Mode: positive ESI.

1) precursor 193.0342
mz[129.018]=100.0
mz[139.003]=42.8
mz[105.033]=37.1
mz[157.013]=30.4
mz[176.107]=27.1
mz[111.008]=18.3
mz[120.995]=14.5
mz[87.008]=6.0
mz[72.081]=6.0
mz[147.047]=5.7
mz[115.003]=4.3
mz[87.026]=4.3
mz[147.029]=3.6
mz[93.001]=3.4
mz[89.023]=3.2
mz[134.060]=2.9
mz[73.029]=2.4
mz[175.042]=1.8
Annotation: [M+H]+ of C6H8O7, probably Citric acid, O=C(O)CC(O)(CC(=O)O)C(=O)O. Estimated probability 0.85. RT = 5.4 min.
Peak formulas, by exact mass: m/z 87.008 C3H3O3+; m/z 111.008 C5H3O3+ (loss of CH6O4); m/z 115.003 C4H3O4+ (loss of C2H6O3); m/z 129.018 C5H5O4+ (loss of CH2O2 + H2O); m/z 157.013 C6H5O5+ (loss of 2 H2O)
Structure candidates for C6H8O7 [M+H]+, most likely first: 85% Citric acid, O=C(O)CC(O)(CC(=O)O)C(=O)O; 15% something else

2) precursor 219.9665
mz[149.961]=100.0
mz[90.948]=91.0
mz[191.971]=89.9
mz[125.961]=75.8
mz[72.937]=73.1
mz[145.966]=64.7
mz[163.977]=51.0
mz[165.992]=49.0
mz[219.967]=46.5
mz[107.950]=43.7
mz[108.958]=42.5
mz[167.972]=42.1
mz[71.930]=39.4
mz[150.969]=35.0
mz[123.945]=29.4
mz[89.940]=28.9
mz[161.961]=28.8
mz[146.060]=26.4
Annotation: Likely inorganic or metal-containing ion. Estimated probability 0.80. RT = 5.4 min

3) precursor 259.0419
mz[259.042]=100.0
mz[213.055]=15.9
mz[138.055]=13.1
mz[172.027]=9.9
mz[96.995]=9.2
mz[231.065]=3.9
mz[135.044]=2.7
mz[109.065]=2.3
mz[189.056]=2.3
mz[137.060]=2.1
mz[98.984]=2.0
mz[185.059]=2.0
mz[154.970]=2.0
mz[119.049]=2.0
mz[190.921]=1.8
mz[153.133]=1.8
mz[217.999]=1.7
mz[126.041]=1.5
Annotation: Tentative composition C8H12NaO8+. This scan alone may not settle the call. RT = 5.5 min

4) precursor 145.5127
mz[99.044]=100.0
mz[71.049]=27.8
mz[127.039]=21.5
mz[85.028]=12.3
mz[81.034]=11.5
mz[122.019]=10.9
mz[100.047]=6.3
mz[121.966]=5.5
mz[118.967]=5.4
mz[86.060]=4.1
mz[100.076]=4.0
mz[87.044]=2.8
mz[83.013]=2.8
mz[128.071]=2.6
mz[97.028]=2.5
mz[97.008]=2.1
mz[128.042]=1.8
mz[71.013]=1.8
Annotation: Unknown. RT = 5.5 min

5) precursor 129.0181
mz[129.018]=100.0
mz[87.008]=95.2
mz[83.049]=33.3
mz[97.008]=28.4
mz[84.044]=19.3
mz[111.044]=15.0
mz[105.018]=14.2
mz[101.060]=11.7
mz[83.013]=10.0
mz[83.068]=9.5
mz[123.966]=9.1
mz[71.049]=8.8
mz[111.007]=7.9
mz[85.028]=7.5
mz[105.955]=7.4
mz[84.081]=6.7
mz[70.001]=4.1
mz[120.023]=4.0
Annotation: Tentative composition C5H5O4+. Possibly formed in the source. RT = 5.5 min

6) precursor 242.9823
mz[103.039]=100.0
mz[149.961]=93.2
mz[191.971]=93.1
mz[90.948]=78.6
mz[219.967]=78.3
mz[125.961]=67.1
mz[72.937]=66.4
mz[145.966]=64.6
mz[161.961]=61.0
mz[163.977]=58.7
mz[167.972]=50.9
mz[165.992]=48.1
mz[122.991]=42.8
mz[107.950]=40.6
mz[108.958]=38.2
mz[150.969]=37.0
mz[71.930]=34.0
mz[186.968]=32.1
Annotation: Likely inorganic or metal-containing ion. Estimated probability 0.80. RT = 5.5 min

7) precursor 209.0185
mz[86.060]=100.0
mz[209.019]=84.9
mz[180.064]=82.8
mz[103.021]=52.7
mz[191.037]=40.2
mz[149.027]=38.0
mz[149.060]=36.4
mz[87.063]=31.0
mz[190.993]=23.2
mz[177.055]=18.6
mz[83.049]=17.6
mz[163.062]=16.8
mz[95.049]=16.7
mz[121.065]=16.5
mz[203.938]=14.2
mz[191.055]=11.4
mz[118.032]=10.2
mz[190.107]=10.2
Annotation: Composition C4H11NaO6P+; not identified further. This scan alone may not settle the call. Some main peaks are unassigned, so the spectrum may be mixed. RT = 5.5 min

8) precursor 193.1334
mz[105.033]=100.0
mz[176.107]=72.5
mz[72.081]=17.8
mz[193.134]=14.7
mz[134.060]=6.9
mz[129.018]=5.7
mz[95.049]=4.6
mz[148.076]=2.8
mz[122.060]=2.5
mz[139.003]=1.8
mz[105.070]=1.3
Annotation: [M+H]+ of C11H16N2O; best candidate, uncertain: Aminobutyl benzamide, NCCCCNC(=O)c1ccccc1. Estimated probability 0.68. RT = 5.6 min.
Peak formulas, by exact mass: m/z 72.081 C4H10N+; m/z 95.049 C6H7O+ (loss of C5H10N2); m/z 105.033 C7H5O+ (loss of C4H12N2); m/z 134.060 C8H8NO+ (loss of C3H9N); m/z 176.107 C11H14NO+ (loss of NH3); m/z 193.134 C11H17N2O+ precursor
Structure candidates for C11H16N2O [M+H]+, most likely first: 68% Aminobutyl benzamide, NCCCCNC(=O)c1ccccc1; 32% something else

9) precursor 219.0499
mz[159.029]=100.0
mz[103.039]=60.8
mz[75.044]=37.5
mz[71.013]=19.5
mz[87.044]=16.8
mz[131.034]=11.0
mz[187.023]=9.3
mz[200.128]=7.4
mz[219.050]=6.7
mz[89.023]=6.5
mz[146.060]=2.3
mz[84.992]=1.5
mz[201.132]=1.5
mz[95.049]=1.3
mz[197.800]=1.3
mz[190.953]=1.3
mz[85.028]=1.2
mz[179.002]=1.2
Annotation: Ion C8H11O7+, likely [M+H]+ of C8H10O7; structure open. Estimated probability 0.76. RT = 5.6 min.
Peak formulas, by exact mass: m/z 71.013 C3H3O2+; m/z 75.044 C3H7O2+; m/z 87.044 C4H7O2+; m/z 89.023 C3H5O3+; m/z 103.039 C4H7O3+; m/z 131.034 C5H7O4+ (loss of C3H4O3); m/z 159.029 C6H7O5+ (loss of C2H4O2); m/z 187.023 C7H7O6+ (loss of CH4O); m/z 219.050 C8H11O7+ precursor

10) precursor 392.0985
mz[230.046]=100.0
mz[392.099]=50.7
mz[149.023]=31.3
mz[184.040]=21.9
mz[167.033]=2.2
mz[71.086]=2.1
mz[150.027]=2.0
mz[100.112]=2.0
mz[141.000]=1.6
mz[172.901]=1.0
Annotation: Precursor loses C6H10O5 to 230.046. RT = 5.6 min

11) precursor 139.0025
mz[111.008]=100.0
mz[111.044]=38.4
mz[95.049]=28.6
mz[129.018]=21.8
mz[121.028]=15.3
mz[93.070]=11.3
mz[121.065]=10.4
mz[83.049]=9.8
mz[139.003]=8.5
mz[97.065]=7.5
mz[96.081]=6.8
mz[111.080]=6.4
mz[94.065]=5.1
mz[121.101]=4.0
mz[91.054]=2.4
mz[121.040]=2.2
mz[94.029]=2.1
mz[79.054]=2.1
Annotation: Composition C6H3O4+; not identified further. RT = 5.7 min

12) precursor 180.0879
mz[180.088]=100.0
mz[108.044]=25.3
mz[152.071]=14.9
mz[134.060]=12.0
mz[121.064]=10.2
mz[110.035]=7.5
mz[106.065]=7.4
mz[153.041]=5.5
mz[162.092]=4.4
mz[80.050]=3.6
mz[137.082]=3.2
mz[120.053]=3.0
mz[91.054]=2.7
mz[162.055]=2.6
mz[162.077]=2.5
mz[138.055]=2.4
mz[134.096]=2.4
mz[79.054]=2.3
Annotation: Ion C7H10N5O+, likely [M+H]+ of C7H9N5O; structure open. RT = 5.7 min

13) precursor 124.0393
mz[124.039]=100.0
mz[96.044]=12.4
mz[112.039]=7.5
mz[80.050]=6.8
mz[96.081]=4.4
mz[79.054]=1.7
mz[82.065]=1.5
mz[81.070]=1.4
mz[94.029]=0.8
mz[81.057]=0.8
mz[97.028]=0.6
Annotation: Ion C6H6NO2+, likely [M+H]+ of C6H5NO2; structure open. Estimated probability 0.77. RT = 5.9 min.
Peak formulas, by exact mass: m/z 80.050 C5H6N+ (loss of CO2); m/z 94.029 C5H4NO+ (loss of CH2O); m/z 96.044 C5H6NO+ (loss of CO); m/z 97.028 C5H5O2+ (loss of HCN); m/z 124.039 C6H6NO2+ precursor

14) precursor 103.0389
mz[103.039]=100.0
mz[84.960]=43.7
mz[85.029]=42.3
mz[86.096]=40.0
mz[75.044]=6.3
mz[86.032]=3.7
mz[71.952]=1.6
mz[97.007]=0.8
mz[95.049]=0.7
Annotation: Precursor loses H2O to 85.029, CO to 75.044. By mass alone: 85.029 C4H5O2+, 75.044 C3H7O2+. RT = 5.9 min

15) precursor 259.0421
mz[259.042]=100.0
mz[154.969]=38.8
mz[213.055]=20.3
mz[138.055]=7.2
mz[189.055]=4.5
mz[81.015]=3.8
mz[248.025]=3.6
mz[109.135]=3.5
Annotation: Tentative composition C8H12NaO8+. This scan alone may not settle the call. RT = 5.9 min

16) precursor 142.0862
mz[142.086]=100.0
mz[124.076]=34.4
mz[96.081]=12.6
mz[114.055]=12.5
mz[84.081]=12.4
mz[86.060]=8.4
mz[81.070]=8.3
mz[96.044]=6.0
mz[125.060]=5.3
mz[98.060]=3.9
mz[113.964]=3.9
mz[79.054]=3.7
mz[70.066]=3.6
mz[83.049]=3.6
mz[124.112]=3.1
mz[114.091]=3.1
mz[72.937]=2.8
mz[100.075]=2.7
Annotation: Composition C7H12NO2+; not identified further. This scan alone may not settle the call. Estimated probability 0.97. RT = 6.0 min.
Peak formulas, by exact mass: m/z 70.066 C4H8N+ (loss of C3H4O2); m/z 79.054 C6H7+ (loss of CH5NO2); m/z 81.070 C6H9+ (loss of CH3NO2); m/z 83.049 C5H7O+ (loss of C2H5NO); m/z 84.081 C5H10N+ (loss of C2H2O2); m/z 86.060 C4H8NO+ (loss of C3H4O); m/z 96.044 C5H6NO+ (loss of C2H6O); m/z 96.081 C6H10N+ (loss of CH2O2); m/z 98.060 C5H8NO+ (loss of C2H4O); m/z 100.075 C5H10NO+ (loss of C2H2O); m/z 114.055 C5H8NO2+ (loss of C2H4); m/z 114.091 C6H12NO+ (loss of CO); m/z 124.076 C7H10NO+ (loss of H2O); m/z 125.060 C7H9O2+ (loss of NH3); m/z 142.086 C7H12NO2+ precursor

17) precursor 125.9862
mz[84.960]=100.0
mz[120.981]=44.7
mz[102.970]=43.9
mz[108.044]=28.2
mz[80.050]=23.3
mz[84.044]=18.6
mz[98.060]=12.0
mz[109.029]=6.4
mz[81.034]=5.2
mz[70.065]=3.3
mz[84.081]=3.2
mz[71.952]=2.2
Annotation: Probably not a sample metabolite as such: calcium adduct ion, CaC3H4NO2+. Estimated probability 0.65. RT = 6.2 min

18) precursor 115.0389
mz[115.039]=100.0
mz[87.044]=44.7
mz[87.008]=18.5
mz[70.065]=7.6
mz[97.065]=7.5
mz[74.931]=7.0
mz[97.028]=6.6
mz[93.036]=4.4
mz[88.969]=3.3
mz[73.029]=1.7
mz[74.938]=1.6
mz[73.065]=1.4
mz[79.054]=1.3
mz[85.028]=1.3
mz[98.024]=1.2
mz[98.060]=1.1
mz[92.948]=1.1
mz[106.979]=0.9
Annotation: Precursor loses H2O to 97.028, CO to 87.044, C2H4 to 87.008. By mass alone: 97.028 C5H5O2+, 87.044 C4H7O2+, 87.008 C3H3O3+. RT = 6.2 min

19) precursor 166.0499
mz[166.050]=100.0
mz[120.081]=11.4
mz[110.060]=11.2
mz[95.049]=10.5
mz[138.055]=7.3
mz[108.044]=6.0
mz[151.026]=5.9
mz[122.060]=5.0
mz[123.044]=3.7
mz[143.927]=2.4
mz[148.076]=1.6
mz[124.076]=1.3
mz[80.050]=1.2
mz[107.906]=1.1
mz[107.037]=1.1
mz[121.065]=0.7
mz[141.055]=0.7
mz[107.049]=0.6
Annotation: Ion C8H8NO3+, likely [M+H]+ of C8H7NO3; structure open. Estimated probability 0.88. RT = 6.2 min.
Peak formulas, by exact mass: m/z 80.050 C5H6N+ (loss of C3H2O3); m/z 95.049 C6H7O+ (loss of C2HNO2); m/z 107.049 C7H7O+ (loss of CHNO2); m/z 108.044 C6H6NO+ (loss of C2H2O2); m/z 110.060 C6H8NO+ (loss of C2O2); m/z 122.060 C7H8NO+ (loss of CO2); m/z 123.044 C7H7O2+ (loss of HNCO); m/z 138.055 C7H8NO2+ (loss of CO); m/z 151.026 C7H5NO3+•; m/z 166.050 C8H8NO3+ precursor
Structure candidates for C8H7NO3 [M+H]+, most likely first: 46% Coixol, COc1ccc2nc(O)oc2c1; 11% 5-methoxy-3H-1,3-benzoxazol-2-one, COc1ccc2oc(=O)[nH]c2c1; 43% something else

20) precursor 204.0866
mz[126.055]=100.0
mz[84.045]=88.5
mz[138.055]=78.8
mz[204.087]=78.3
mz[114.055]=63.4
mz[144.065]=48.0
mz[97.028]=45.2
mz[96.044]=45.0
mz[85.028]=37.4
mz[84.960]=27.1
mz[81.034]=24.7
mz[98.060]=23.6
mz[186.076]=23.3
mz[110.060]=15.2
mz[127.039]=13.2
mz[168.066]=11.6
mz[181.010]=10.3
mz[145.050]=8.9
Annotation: Likely N-acetylglucosamine, CC(=O)NC1C(O)OC(CO)C(O)C1O or a close isomer (C8H15NO6, [M+H-H2O]+). Class: Organooxygen compounds. Estimated probability 0.74. RT = 6.2 min.
Peak formulas, by exact mass: m/z 81.034 C5H5O+; m/z 84.045 C4H6NO+; m/z 85.028 C4H5O2+; m/z 96.044 C5H6NO+; m/z 97.028 C5H5O2+; m/z 98.060 C5H8NO+; m/z 110.060 C6H8NO+ (loss of C2H6O4); m/z 114.055 C5H8NO2+ (loss of C3H6O3); m/z 126.055 C6H8NO2+ (loss of C2H6O3); m/z 127.039 C6H7O3+ (loss of C2H7NO2); m/z 138.055 C7H8NO2+ (loss of CH6O3); m/z 144.065 C6H10NO3+ (loss of C2H4O2); m/z 145.050 C6H9O4+ (loss of C2H5NO); m/z 168.066 C8H10NO3+ (loss of 2 H2O); m/z 186.076 C8H12NO4+ (loss of H2O); m/z 204.087 C8H14NO5+ precursor
Structure candidates, most likely first: 37% N-acetylglucosamine, CC(=O)NC1C(O)OC(CO)C(O)C1O as [M+H-H2O]+; 8% N-Acetyl-D-Mannosamine, CC(=O)NC(C=O)C(O)C(O)C(O)CO as [M+H-H2O]+; 5% CC1=NC2C(O1)OC(CO)C(O)C2O as [M+H]+; 3% CC(=O)NC1C(O)C(O)OC(CO)C1O as [M+H-H2O]+; 47% something else

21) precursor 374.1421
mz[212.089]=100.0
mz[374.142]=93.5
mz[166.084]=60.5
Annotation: Tentative composition C14H25NNaO9+. This scan alone may not settle the call. Estimated probability 0.82. RT = 6.3 min.
Peak formulas, by exact mass: m/z 166.084 C7H13NNaO2+; m/z 212.089 C8H15NNaO4+; m/z 374.142 C14H25NNaO9+ precursor

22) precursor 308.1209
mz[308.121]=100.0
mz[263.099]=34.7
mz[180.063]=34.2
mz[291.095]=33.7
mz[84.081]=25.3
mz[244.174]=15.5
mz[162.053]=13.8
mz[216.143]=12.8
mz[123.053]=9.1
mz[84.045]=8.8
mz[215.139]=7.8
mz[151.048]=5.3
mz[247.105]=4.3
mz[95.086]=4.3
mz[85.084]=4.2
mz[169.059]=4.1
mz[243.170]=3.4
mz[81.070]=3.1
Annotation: Tentative composition C12H19N3NaO5+. Estimated probability 0.61. RT = 6.3 min.
Peak formulas, by exact mass: m/z 81.070 C6H9+; m/z 84.045 C4H6NO+; m/z 84.081 C5H10N+; m/z 95.086 C7H11+; m/z 123.053 C4H8N2NaO+; m/z 151.048 C5H8N2NaO2+; m/z 162.053 C7H9NNaO2+; m/z 169.059 C5H10N2NaO3+; m/z 180.063 C7H11NNaO3+; m/z 215.139 C10H19N2O3+ (loss of C2NNaO2); m/z 247.105 C11H16N2NaO3+ (loss of CH3NO2); m/z 263.099 C11H16N2NaO4+ (loss of CH3NO); m/z 291.095 C12H16N2NaO5+ (loss of NH3); m/z 308.121 C12H19N3NaO5+ precursor

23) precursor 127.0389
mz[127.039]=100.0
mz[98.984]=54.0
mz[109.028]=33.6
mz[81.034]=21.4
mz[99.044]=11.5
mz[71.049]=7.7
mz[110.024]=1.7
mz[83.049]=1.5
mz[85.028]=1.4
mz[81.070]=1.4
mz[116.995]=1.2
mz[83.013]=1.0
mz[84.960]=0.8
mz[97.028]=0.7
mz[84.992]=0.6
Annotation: Composition C6H7O3+; not identified further. Estimated probability 1.00. RT = 6.4 min.
Peak formulas, by exact mass: m/z 71.049 C4H7O+ (loss of C2O2); m/z 81.034 C5H5O+ (loss of CH2O2); m/z 99.044 C5H7O2+ (loss of CO); m/z 109.028 C6H5O2+ (loss of H2O); m/z 127.039 C6H7O3+ precursor

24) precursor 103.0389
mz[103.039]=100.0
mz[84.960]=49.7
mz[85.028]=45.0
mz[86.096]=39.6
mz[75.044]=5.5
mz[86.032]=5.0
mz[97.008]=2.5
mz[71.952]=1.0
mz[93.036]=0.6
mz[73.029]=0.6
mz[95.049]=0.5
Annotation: Precursor loses H2O to 85.028, CO to 75.044. By mass alone: 85.028 C4H5O2+, 75.044 C3H7O2+. RT = 6.4 min

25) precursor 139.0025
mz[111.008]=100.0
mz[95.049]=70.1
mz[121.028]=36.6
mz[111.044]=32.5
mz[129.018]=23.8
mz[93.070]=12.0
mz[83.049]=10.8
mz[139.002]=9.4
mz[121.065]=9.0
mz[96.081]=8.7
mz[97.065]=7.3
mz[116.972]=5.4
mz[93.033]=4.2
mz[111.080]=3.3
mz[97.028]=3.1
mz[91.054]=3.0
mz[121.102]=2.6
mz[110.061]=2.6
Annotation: Composition C6H3O4+; not identified further. Some main peaks are unassigned, so the spectrum may be mixed. RT = 6.4 min

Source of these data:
Organism: Solanum lycopersicum
MS platform: Q Exactive
Material: Seedling
Method: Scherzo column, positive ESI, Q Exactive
Extract: methanol-water (1:1)
Time: 3 days post planting
Dataset: Tomato Endophyte Positive Mode
